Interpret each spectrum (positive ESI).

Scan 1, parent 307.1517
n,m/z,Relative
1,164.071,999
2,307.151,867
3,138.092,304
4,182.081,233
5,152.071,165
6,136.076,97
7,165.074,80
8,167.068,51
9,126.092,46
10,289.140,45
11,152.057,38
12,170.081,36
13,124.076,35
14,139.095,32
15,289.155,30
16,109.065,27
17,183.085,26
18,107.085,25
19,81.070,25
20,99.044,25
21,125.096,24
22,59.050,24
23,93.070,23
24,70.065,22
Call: The ion is C15H24NaO5+. Another ion of the same compound would help confirm this. Some main peaks are unassigned, so the spectrum may be mixed. It comes off at 2.8 min.

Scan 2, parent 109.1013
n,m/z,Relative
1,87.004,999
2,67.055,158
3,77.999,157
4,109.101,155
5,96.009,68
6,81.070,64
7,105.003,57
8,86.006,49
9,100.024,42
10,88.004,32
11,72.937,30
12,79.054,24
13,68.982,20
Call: The ion is C8H13+. A better scan would help confirm this. Some main peaks are unassigned, so the spectrum may be mixed. It comes off at 2.9 min.

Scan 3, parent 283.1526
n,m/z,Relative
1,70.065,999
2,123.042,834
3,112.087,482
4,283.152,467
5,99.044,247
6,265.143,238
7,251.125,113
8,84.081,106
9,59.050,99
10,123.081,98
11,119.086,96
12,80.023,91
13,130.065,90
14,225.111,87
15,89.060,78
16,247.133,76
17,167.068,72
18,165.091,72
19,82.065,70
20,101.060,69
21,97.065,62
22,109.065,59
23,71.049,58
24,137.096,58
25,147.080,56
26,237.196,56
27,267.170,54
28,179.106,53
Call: Losses from the precursor: H2O to 265.143. Small ions: 137.096 C9H13O+, 130.065 C9H8N+, 123.081 C8H11O+, 119.086 C9H11+, 112.087 C5H10N3+, 109.065 C7H9O+, 101.060 C5H9O2+, 99.044 C5H7O2+, 97.065 C6H9O+, 89.060 C4H9O2+, 84.081 C5H10N+, 82.065 C5H8N+, 71.049 C4H7O+, 70.065 C4H8N+, 59.050 C3H7O+. Often a marker: 70.065 (proline immonium); isomers are possible. Formula: undetermined. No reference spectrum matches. It comes off at 2.8 min.

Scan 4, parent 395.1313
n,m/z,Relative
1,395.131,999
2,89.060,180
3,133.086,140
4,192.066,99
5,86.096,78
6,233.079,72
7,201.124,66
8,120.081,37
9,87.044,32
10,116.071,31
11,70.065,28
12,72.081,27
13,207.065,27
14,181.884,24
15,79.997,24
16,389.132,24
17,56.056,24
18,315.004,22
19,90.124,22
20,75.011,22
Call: Losses from the precursor: C6H10O5 to 233.079. Small ions: 133.086 C6H13O3+, 120.081 C8H10N+, 116.071 C5H10NO2+, 89.060 C4H9O2+, 87.044 C4H7O2+, 86.096 C5H12N+, 72.081 C4H10N+, 70.065 C4H8N+. Often a marker: 133.086 (polyethylene glycol unit), 120.081 (phenylalanine immonium), 89.060 (polyethylene glycol unit); isomers are possible. Formula: undetermined. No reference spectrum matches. It comes off at 2.9 min.

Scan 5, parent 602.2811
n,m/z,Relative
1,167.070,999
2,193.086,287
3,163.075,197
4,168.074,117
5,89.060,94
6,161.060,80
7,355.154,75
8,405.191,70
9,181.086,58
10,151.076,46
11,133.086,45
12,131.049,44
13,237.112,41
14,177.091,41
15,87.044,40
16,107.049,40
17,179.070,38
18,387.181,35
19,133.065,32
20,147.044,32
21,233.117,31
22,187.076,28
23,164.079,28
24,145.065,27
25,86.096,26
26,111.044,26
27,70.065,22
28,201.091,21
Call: [M+NH4]+ of C28H40O13; a weak lead is COc1cc(CC(CO)C(COC2OC(CO)C(O)C(O)C2O)Cc2cc(OC)c(O)c(OC)c2)cc(OC)c1O or something close to it. Class: Lignan glycosides. Confidence 0.51. It comes off at 2.8 min.
Chance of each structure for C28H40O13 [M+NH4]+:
  COc1cc(CC(CO)C(COC2OC(CO)C(O)C(O)C2O)Cc2cc(OC)c(O)c(OC)c2)cc(OC)c1O: 0.23
  COCC(Cc1cc(OC)c(O)c(OC)c1)C(COC1OC(CO)C(O)C(O)C1O)Cc1cc(O)c(O)c(OC)c1: 0.04
  COc1cc(CC(CO)C(CO)Cc2cc(OC)c(OC3OC(CO)C(O)C(O)C3O)c(OC)c2)cc(OC)c1O: 0.03
  other: 0.70
Peaks:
  405.191 C22H29O7+
  237.112 C13H17O4+
  193.086 C11H13O3+
  181.086 C10H13O3+
  177.091 C11H13O2+
  167.070 C9H11O3+
  163.075 C10H11O2+
  161.060 C10H9O2+
  151.076 C9H11O2+
  133.086 C6H13O3+
  131.049 C9H7O+
  107.049 C7H7O+
  89.060 C4H9O2+
  87.044 C4H7O2+

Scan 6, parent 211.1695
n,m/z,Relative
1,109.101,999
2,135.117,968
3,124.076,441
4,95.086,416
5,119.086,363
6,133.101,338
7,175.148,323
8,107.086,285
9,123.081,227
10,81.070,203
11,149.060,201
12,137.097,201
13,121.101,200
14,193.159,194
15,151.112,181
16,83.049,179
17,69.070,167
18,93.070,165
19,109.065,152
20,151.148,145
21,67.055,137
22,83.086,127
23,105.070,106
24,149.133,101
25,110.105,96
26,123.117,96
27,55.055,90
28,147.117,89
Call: Likely formula C13H22O2 ([M+H]+, ion C13H23O2+). Confidence 0.82. It comes off at 3.0 min.
Peaks:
  193.159 C13H21O+ loss of H2O
  175.148 C13H19+ loss of 2 H2O
  151.148 C11H19+ loss of C2H4O2
  151.112 C10H15O+ loss of C3H8O
  149.133 C11H17+ loss of C2H6O2
  147.117 C11H15+ loss of C2H8O2
  137.097 C9H13O+ loss of C4H10O
  135.117 C10H15+ loss of C3H8O2
  133.101 C10H13+ loss of C3H10O2
  123.117 C9H15+ loss of C4H8O2
  123.081 C8H11O+ loss of C5H12O
  121.101 C9H13+ loss of C4H10O2
  109.101 C8H13+
  109.065 C7H9O+
  107.086 C8H11+
  105.070 C8H9+
  95.086 C7H11+
  93.070 C7H9+
  83.086 C6H11+
  83.049 C5H7O+
  81.070 C6H9+
  69.070 C5H9+
  67.055 C5H7+
  55.055 C4H7+

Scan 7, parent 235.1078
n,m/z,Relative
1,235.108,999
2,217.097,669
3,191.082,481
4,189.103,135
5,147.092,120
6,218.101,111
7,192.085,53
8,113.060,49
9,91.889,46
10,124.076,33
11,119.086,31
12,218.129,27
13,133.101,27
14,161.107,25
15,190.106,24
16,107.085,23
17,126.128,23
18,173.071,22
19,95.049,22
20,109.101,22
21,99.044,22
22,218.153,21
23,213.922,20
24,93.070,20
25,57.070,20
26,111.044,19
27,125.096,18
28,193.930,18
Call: Tentatively 4-(2-hydroxyethyl)-6,7-dimethyl-1H-quinoxaline-2,3-dione, Cc1cc2[nH]c(=O)c(=O)n(CCO)c2cc1C (C12H14N2O3, [M+H]+). Confidence 0.53. It comes off at 2.7 min.
Chance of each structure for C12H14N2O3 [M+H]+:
  4-(2-hydroxyethyl)-6,7-dimethyl-1H-quinoxaline-2,3-dione, Cc1cc2[nH]c(=O)c(=O)n(CCO)c2cc1C: 0.53
  other: 0.47
Peaks:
  235.108 C12H15N2O3+ (precursor)
  217.097 C12H13N2O2+ loss of H2O
  191.082 C10H11N2O2+ loss of C2H4O
  189.103 C11H13N2O+ loss of CH2O2
  147.092 C9H11N2+ loss of C3H4O3
  124.076 C7H10NO+
  119.086 C9H11+
  113.060 C6H9O2+

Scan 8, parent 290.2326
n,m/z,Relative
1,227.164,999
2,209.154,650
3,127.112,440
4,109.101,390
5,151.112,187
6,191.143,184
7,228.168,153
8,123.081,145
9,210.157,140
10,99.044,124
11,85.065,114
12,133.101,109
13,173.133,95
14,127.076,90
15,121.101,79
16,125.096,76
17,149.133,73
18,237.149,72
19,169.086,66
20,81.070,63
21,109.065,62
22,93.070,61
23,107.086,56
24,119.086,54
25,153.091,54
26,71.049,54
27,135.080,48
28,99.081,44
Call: Likely formula C15H28O4 ([M+NH4]+, ion C15H32NO4+). Confidence 0.85. It comes off at 2.9 min.
Peaks:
  227.164 C13H23O3+ loss of C2H9NO
  209.154 C13H21O2+ loss of C2H11NO2
  191.143 C13H19O+ loss of C2H13NO3
  173.133 C13H17+
  153.091 C9H13O2+
  151.112 C10H15O+
  149.133 C11H17+
  135.080 C9H11O+
  133.101 C10H13+
  127.112 C8H15O+
  127.076 C7H11O2+
  125.096 C8H13O+
  123.081 C8H11O+
  121.101 C9H13+
  119.086 C9H11+
  109.101 C8H13+
  109.065 C7H9O+
  107.086 C8H11+
  99.081 C6H11O+
  99.044 C5H7O2+
  93.070 C7H9+
  85.065 C5H9O+
  81.070 C6H9+
  71.049 C4H7O+

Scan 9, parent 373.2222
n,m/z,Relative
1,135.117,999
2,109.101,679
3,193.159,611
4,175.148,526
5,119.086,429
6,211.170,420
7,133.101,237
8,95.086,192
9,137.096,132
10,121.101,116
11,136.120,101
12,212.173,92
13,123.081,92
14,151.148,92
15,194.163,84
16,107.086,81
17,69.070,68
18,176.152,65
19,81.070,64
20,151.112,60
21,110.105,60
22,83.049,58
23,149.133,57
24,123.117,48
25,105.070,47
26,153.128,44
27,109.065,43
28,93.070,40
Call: Likely formula C19H32O7 ([M+H]+, ion C19H33O7+). Class: Fatty Acyls. Confidence 0.98. It comes off at 3.0 min.
Chance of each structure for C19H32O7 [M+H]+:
  CC1=CC(=O)CC(C)(C)C1CCC(C)OC1OC(CO)C(O)C(O)C1O: 0.12
  other: 0.88
Peaks:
  211.170 C13H23O2+
  193.159 C13H21O+
  175.148 C13H19+
  153.128 C10H17O+
  151.148 C11H19+
  151.112 C10H15O+
  149.133 C11H17+
  137.096 C9H13O+
  135.117 C10H15+
  133.101 C10H13+
  123.117 C9H15+
  123.081 C8H11O+
  121.101 C9H13+
  119.086 C9H11+
  109.101 C8H13+
  109.065 C7H9O+
  107.086 C8H11+
  105.070 C8H9+
  95.086 C7H11+
  83.049 C5H7O+
  81.070 C6H9+
  69.070 C5H9+

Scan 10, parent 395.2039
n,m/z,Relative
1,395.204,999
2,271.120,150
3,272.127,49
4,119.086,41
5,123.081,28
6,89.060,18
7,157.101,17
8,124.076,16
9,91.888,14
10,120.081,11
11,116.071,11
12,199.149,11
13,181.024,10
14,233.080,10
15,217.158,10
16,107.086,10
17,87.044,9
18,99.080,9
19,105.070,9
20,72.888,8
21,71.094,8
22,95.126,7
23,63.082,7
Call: The ion is C19H32NaO7+. Another ion of the same compound would help confirm this. It comes off at 3.0 min.

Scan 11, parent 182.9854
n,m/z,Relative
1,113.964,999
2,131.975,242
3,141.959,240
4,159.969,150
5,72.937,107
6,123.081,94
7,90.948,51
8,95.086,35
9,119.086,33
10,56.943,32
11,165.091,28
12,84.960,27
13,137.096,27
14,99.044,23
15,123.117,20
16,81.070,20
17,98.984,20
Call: Likely inorganic or metal-containing ion. Confidence 0.80. It comes off at 3.0 min.

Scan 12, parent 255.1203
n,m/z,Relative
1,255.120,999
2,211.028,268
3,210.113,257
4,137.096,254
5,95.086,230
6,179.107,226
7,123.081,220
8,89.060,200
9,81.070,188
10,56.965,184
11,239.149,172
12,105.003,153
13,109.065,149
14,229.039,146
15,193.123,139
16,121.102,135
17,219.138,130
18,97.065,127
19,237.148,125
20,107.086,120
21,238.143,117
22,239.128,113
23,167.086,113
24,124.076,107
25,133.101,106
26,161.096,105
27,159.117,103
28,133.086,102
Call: Ion formula probably C11H20NaO5+. A better scan would help confirm this. Confidence 0.73. It comes off at 3.0 min.
Peaks:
  255.120 C11H20NaO5+ (precursor)
  179.107 C11H15O2+ loss of H5NaO3
  161.096 C11H13O+ loss of H7NaO4
  137.096 C9H13O+
  133.101 C10H13+
  133.086 C6H13O3+
  123.081 C8H11O+
  121.102 C9H13+
  109.065 C7H9O+
  107.086 C8H11+
  97.065 C6H9O+
  95.086 C7H11+
  89.060 C4H9O2+
  81.070 C6H9+

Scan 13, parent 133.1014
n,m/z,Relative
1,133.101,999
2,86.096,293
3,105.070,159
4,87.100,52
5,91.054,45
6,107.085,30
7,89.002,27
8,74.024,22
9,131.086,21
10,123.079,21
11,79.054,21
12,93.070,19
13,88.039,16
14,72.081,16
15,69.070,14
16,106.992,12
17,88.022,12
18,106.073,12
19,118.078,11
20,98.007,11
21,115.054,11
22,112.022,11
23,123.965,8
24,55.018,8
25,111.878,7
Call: Losses from the precursor: C2H4 to 105.070, C3H6 to 91.054. Small ions: 131.086 C10H11+, 107.085 C8H11+, 105.070 C8H9+, 93.070 C7H9+, 91.054 C7H7+, 79.054 C6H7+. Often a marker: 91.054 (benzyl or tropylium); isomers are possible. Formula: undetermined. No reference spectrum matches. It comes off at 2.9 min.

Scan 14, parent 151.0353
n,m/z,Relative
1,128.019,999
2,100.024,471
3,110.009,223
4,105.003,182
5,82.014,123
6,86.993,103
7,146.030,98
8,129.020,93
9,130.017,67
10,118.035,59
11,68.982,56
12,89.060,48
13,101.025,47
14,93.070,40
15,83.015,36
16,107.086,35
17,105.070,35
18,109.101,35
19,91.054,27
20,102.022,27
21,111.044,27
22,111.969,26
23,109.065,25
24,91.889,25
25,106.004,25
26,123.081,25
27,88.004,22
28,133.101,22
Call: Probably not a sample metabolite as such: magnesium adduct ion, MgC5H7N2O2+. Confidence 0.79. It comes off at 3.0 min.

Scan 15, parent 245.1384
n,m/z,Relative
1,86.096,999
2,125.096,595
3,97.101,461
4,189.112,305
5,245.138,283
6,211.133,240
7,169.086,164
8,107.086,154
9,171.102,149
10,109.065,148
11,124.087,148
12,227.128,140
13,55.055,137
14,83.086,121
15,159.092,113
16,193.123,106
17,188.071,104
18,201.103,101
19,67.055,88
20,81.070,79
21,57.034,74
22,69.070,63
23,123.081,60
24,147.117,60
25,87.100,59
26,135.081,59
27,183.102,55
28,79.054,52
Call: Losses from the precursor: H2O to 227.128, C6H10O5 to 83.086. Small ions: 171.102 C9H15O3+, 159.092 C10H11N2+, 125.096 C8H13O+, 124.087 C6H10N3+, 123.081 C8H11O+, 109.065 C7H9O+, 107.086 C8H11+, 97.101 C7H13+, 86.096 C5H12N+, 83.086 C6H11+, 81.070 C6H9+, 79.054 C6H7+, 69.070 C5H9+, 67.055 C5H7+, 57.034 C3H5O+, 55.055 C4H7+. Often a marker: 86.096 (leucine or isoleucine immonium); isomers are possible. Formula: undetermined. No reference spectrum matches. It comes off at 2.8 min.

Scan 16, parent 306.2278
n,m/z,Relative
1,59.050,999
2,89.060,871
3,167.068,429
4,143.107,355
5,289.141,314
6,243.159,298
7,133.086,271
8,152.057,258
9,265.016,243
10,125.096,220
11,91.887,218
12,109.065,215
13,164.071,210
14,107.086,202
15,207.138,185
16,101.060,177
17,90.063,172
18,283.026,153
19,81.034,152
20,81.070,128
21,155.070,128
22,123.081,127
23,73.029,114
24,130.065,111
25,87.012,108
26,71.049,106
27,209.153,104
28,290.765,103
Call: Ion formula probably C15H32NO5+. Confidence 0.53. It comes off at 2.8 min.
Peaks:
  243.159 C13H23O4+ loss of C2H9NO
  209.153 C13H21O2+ loss of C2H11NO3
  207.138 C13H19O2+ loss of C2H13NO3
  155.070 C8H11O3+
  143.107 C8H15O2+
  133.086 C6H13O3+
  130.065 C9H8N+
  125.096 C8H13O+
  123.081 C8H11O+
  109.065 C7H9O+
  107.086 C8H11+
  101.060 C5H9O2+
  89.060 C4H9O2+
  81.070 C6H9+
  81.034 C5H5O+
  73.029 C3H5O2+
  71.049 C4H7O+
  59.050 C3H7O+

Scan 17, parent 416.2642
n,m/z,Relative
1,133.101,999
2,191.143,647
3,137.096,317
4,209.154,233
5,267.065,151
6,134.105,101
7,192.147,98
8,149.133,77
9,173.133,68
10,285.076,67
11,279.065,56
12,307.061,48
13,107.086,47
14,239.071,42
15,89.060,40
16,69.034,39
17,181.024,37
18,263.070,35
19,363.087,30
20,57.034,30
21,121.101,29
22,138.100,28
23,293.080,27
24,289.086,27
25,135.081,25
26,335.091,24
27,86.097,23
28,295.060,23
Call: Likely formula C21H34O7 ([M+NH4]+, ion C21H38NO7+). Confidence 0.70. It comes off at 2.9 min.
Peaks:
  209.154 C13H21O2+
  191.143 C13H19O+
  173.133 C13H17+
  149.133 C11H17+
  137.096 C9H13O+
  133.101 C10H13+
  107.086 C8H11+

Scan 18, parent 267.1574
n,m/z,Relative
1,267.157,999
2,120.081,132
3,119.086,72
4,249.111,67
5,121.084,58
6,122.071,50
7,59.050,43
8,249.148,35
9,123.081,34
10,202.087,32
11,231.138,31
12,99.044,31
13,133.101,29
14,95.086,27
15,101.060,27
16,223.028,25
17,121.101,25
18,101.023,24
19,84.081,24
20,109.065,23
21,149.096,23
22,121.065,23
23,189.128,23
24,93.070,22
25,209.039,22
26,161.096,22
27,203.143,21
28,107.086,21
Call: Losses from the precursor: H2O to 249.148. Small ions: 149.096 C10H13O+, 133.101 C10H13+, 123.081 C8H11O+, 122.071 C6H8N3+, 121.101 C9H13+, 121.065 C8H9O+, 120.081 C8H10N+, 119.086 C9H11+, 109.065 C7H9O+, 107.086 C8H11+, 101.060 C5H9O2+, 101.023 C4H5O3+, 99.044 C5H7O2+, 95.086 C7H11+, 93.070 C7H9+, 84.081 C5H10N+, 59.050 C3H7O+. Often a marker: 120.081 (phenylalanine immonium), 84.081 (lysine or pipecolate immonium); isomers are possible. Formula: undetermined. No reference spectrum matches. It comes off at 2.7 min.

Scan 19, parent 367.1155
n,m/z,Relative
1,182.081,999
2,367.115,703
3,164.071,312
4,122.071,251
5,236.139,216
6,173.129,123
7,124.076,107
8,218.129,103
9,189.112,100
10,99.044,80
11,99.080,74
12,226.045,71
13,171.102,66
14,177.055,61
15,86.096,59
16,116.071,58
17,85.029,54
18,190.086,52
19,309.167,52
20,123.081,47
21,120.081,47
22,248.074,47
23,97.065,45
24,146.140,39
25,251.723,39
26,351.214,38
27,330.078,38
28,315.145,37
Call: The ion is C19H20NaO6+. Another ion of the same compound would help confirm this. It comes off at 2.7 min.
